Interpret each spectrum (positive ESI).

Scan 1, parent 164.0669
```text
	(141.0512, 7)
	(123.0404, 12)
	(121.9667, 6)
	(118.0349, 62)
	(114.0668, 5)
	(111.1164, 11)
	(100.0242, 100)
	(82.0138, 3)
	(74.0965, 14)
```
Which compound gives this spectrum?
Reads as magnesium adduct ion (MgC6H10N3O+). Estimated probability 0.56. Retention 18.3 min.

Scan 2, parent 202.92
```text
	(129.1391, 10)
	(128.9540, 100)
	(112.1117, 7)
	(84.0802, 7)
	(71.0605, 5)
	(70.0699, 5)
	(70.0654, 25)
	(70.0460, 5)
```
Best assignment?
Unassigned. Retention 18.4 min.

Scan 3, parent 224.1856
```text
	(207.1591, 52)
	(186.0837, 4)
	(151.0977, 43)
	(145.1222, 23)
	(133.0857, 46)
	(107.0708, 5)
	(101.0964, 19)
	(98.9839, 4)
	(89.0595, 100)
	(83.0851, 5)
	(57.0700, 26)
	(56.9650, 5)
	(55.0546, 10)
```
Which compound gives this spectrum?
Small ions: 151.0977 C7H11N4+. Retention 18.4 min.

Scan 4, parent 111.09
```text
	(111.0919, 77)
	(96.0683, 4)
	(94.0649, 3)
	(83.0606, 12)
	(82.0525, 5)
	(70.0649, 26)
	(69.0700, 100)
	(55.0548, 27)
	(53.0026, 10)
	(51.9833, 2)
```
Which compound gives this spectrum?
Small ions: 83.0606 C4H7N2+, 70.0649 C4H8N+, 69.0700 C5H9+. Often a marker: 70.0649 (proline immonium); isomers are possible. Retention 18.4 min.

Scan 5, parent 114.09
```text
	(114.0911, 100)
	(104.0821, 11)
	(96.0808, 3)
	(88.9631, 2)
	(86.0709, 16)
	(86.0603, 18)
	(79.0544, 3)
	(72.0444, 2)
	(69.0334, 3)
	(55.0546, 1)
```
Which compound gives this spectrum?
Small ions: 96.0808 C6H10N+, 86.0709 C3H8N3+, 86.0603 C4H8NO+, 72.0444 C3H6NO+, 69.0334 C4H5O+, 55.0546 C4H7+. Retention 18.5 min.

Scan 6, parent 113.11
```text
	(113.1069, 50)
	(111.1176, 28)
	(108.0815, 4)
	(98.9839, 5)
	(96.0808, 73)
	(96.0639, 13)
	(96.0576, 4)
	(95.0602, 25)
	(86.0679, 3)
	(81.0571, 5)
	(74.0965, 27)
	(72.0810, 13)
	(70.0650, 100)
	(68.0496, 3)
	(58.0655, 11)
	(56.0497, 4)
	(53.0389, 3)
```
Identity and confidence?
No annotation. Retention 18.5 min.

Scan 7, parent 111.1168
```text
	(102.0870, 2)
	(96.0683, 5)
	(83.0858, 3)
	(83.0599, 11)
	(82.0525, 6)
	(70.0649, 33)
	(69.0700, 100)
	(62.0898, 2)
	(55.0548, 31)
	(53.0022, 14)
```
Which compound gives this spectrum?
Small ions: 69.0700 C5H9+, 55.0548 C4H7+. Retention 18.5 min.

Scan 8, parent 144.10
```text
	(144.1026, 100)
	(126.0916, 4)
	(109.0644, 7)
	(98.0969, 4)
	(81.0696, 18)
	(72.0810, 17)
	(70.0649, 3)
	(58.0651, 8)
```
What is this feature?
Small ions: 81.0696 C6H9+, 72.0810 C4H10N+, 70.0649 C4H8N+, 58.0651 C3H8N+. Often a marker: 70.0649 (proline immonium); isomers are possible. Retention 18.5 min.

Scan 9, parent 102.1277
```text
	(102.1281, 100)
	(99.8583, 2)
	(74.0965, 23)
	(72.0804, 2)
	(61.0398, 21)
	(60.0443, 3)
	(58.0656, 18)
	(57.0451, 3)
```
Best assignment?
Small ions: 74.0965 C4H12N+, 72.0804 C4H10N+, 58.0656 C3H8N+. Retention 18.5 min.

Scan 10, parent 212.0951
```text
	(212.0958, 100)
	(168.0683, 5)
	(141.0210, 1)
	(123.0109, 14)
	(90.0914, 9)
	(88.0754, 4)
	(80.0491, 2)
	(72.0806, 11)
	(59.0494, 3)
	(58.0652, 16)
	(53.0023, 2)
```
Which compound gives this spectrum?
Small ions: 90.0914 C4H12NO+, 88.0754 C4H10NO+, 80.0491 C5H6N+, 72.0806 C4H10N+, 59.0494 C3H7O+, 58.0652 C3H8N+. Retention 18.6 min.

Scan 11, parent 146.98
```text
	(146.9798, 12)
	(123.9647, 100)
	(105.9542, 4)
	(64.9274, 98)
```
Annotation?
Likely inorganic or metal-containing ion. Estimated probability 0.80. Retention 18.6 min.

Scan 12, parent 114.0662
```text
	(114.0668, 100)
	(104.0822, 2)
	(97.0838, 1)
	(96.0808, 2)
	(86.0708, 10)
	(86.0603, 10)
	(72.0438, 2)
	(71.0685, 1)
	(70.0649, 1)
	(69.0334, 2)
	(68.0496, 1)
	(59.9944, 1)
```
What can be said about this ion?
Small ions: 86.0708 C3H8N3+, 86.0603 C4H8NO+, 72.0438 C3H6NO+, 70.0649 C4H8N+, 69.0334 C4H5O+, 68.0496 C4H6N+. Retention 18.6 min.

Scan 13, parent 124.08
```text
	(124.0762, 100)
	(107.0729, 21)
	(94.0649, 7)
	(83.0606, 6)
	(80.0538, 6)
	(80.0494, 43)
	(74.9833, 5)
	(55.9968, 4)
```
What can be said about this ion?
Unknown. Retention 18.6 min.

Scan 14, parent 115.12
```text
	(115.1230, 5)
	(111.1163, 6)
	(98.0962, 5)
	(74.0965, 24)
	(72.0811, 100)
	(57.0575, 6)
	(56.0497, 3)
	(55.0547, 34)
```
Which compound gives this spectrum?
Not annotated. Retention 18.6 min.

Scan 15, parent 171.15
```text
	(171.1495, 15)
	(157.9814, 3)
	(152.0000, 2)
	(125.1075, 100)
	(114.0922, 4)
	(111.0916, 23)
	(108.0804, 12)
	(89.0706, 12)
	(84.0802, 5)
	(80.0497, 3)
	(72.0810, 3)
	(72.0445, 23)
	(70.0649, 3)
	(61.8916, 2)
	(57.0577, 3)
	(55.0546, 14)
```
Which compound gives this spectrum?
Small ions: 125.1075 C7H13N2+, 111.0916 C6H11N2+, 89.0706 C3H9N2O+, 72.0445 C3H6NO+, 55.0546 C4H7+. Retention 18.6 min.

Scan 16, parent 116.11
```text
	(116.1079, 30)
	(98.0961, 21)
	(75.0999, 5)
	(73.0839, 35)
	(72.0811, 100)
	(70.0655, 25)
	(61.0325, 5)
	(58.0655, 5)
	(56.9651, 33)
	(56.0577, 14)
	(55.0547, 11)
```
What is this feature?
Not annotated. Retention 18.7 min.

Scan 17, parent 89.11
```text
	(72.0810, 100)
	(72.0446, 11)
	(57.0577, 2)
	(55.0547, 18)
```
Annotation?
Not annotated. Retention 18.7 min.

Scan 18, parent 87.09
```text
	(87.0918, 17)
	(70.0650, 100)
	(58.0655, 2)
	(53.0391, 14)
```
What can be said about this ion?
Small ions: 70.0650 C4H8N+. Often a marker: 70.0650 (proline immonium); isomers are possible. Retention 18.7 min.

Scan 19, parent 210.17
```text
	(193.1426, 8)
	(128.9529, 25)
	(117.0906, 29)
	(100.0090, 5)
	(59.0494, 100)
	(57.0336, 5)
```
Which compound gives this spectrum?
Unknown. Retention 18.7 min.

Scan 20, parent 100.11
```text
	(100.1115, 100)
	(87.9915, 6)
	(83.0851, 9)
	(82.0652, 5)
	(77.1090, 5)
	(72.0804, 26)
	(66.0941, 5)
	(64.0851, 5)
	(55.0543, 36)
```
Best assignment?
Small ions: 83.0851 C6H11+, 72.0804 C4H10N+. Retention 18.8 min.

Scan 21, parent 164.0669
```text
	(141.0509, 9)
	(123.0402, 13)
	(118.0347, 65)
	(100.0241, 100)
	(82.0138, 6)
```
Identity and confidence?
Reads as magnesium adduct ion (MgC6H10N3O+). Estimated probability 0.56. Retention 18.9 min.

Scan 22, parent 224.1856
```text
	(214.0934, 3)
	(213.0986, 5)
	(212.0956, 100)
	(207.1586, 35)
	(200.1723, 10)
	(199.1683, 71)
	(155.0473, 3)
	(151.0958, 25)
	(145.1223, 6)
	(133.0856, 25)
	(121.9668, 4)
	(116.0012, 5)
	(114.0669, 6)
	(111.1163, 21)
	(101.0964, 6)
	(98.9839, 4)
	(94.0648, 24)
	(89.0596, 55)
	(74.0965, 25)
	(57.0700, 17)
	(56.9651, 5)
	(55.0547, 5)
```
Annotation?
Small ions: 74.0965 C4H12N+. Retention 18.9 min.

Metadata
Organism or sample type: Homo sapiens
Mass spectrometer: Q Exactive
Run details: material: urine; extract: chloroform/methanol/water (1:3:1); clinical group: resistant hypertension patients; method: pHILIC, Q Exactive, positive mode MS/MS; smoking: ExSmoker
Dataset: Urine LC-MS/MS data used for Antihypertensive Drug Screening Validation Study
